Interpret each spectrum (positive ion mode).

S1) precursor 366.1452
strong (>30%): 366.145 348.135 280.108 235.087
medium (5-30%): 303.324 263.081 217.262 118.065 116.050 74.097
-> C20H20N3O4+; most likely C20H19N3O4 as [M+H]+. No structure assigned. Retention time: 4.1 min.
Peak assignments: 74.097 = C4H12N+; 116.050 = C8H6N+; 118.065 = C8H8N+; 235.087 = C15H11N2O+; 263.081 = C16H11N2O2+; 280.108 = C16H14N3O2+ (loss of C4H6O2); 348.135 = C20H18N3O3+ (loss of H2O); 366.145 = precursor

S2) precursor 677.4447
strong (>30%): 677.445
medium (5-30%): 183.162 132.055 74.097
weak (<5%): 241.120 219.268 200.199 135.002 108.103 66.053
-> Tentative composition C33H66NaO12+. Another ion of the same compound would help confirm this. Retention time: 4.6 min.

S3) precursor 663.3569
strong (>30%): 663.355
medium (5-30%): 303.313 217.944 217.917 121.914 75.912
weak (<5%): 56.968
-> Composition C30H56NaO14+; not identified further. Another ion of the same compound would help confirm this. Retention time: 4.8 min.

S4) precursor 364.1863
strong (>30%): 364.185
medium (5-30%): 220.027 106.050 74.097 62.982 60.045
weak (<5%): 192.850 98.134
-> Fragments with one fitting formula: 106.050 C3H8NO3+, 60.045 C2H6NO+. Retention time: 5.0 min.

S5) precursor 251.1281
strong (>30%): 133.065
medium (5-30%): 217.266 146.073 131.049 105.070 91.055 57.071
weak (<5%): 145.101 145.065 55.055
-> C14H19O4+; most likely C14H18O4 as [M+H]+. No structure assigned. Retention time: 5.1 min.
Peak assignments: 57.071 = C4H9+; 91.055 = C7H7+; 105.070 = C8H9+; 131.049 = C9H7O+; 133.065 = C9H9O+; 145.065 = C10H9O+; 145.101 = C11H13+

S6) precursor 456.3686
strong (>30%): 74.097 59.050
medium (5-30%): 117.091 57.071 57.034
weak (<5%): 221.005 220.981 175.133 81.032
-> Tentative composition C26H50NO5+. Retention time: 5.1 min.
Peak assignments: 57.034 = C3H5O+; 57.071 = C4H9+; 59.050 = C3H7O+; 74.097 = C4H12N+; 117.091 = C6H13O2+

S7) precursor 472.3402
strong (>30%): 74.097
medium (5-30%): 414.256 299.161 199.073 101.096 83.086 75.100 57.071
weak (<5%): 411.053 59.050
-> Fragments with one fitting formula: 101.096 C6H13O+, 83.086 C6H11+. Retention time: 5.1 min.

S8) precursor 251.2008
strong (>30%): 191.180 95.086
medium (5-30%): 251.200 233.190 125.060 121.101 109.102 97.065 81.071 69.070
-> Likely Sclareolide, CC1(C)CCCC2(C)C1CCC1(C)OC(=O)CC12 (C16H26O2, [M+H]+). Retention time: 5.2 min.
Peak assignments: 69.070 = C5H9+; 81.071 = C6H9+; 95.086 = C7H11+; 97.065 = C6H9O+; 109.102 = C8H13+; 121.101 = C9H13+; 125.060 = C7H9O2+; 191.180 = C14H23+ (loss of C2H4O2); 233.190 = C16H25O+ (loss of H2O); 251.200 = precursor
Structure candidates for C16H26O2 [M+H]+, most likely first: 0.79 Sclareolide, CC1(C)CCCC2(C)C1CCC1(C)OC(=O)CC12; 0.21 other

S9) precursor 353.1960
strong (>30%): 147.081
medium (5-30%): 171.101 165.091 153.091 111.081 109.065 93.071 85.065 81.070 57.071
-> C19H29O6+; most likely C19H28O6 as [M+H]+. No structure assigned. Retention time: 5.2 min.
Peak assignments: 57.071 = C4H9+; 81.070 = C6H9+; 85.065 = C5H9O+; 93.071 = C7H9+; 109.065 = C7H9O+; 111.081 = C7H11O+; 147.081 = C10H11O+; 153.091 = C9H13O2+; 165.091 = C10H13O2+; 171.101 = C9H15O3+

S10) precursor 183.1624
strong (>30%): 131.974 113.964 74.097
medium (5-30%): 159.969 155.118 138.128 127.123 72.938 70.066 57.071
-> Fragments with one fitting formula: 138.128 C9H16N+, 127.123 C7H15N2+, 74.097 C4H12N+. Retention time: 5.3 min.

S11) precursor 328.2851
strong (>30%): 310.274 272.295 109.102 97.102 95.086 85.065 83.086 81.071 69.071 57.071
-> C19H38NO3+; most likely C19H37NO3 as [M+H]+. No structure assigned. Retention time: 5.3 min.
Peak assignments: 57.071 = C4H9+; 69.071 = C5H9+; 81.071 = C6H9+; 83.086 = C6H11+; 85.065 = C5H9O+; 95.086 = C7H11+; 97.102 = C7H13+; 109.102 = C8H13+; 272.295 = C17H38NO+ (loss of C2O2); 310.274 = C19H36NO2+ (loss of H2O)

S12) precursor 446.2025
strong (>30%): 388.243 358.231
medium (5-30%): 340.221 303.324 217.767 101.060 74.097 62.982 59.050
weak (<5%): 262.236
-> Fragments with one fitting formula: 101.060 C5H9O2+, 74.097 C4H12N+, 59.050 C3H7O+. Retention time: 5.3 min.

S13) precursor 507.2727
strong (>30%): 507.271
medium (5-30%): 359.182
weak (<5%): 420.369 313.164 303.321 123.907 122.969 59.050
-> Composition C29H40NaO6+; not identified further. Another ion of the same compound would help confirm this. Retention time: 5.3 min.

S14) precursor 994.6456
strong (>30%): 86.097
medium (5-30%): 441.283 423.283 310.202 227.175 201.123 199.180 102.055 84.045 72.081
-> C50H88N7O13+; most likely C50H87N7O13 as [M+H]+. No structure assigned. Class: Peptidomimetics. Retention time: 5.4 min.
Peak assignments: 72.081 = C4H10N+; 84.045 = C4H6NO+; 86.097 = C5H12N+; 102.055 = C4H8NO2+; 201.123 = C9H17N2O3+; 227.175 = C12H23N2O2+; 310.202 = C17H28NO4+; 423.283 = C18H39N4O7+
Structure candidates for C50H87N7O13 [M+H]+, most likely first: 0.23 CCCCCCCCCC1CC(=O)NC(CCC(=O)O)C(=O)NC(CC(C)C)C(=O)NC(CC(C)C)C(=O)NC(C(C)C)C(=O)NC(CC(=O)O)C(=O)NC(CC(C)C)C(=O)NC(CC(C)C)C(=O)O1; 0.20 Lipopeptide NO, CC(C)CCCCCCC1CC(=O)NC(CCC(=O)O)C(=O)NC(CC(C)C)C(=O)NC(CC(C)C)C(=O)NC(C(C)C)C(=O)NC(CC(=O)O)C(=O)NC(CC(C)C)C(=O)NC(CC(C)C)C(=O)O1; 0.57 other

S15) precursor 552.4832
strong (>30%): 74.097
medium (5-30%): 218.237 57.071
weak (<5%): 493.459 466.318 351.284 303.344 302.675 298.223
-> Tentative composition C30H66NO7+. The call may need more than this one scan. Retention time: 5.6 min.
Peak assignments: 57.071 = C4H9+

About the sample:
Organism: Bacillus subtilis
Sample: treatment: untreated control
Project: ChemProp2-Xenobiotic Metabolism
Accession: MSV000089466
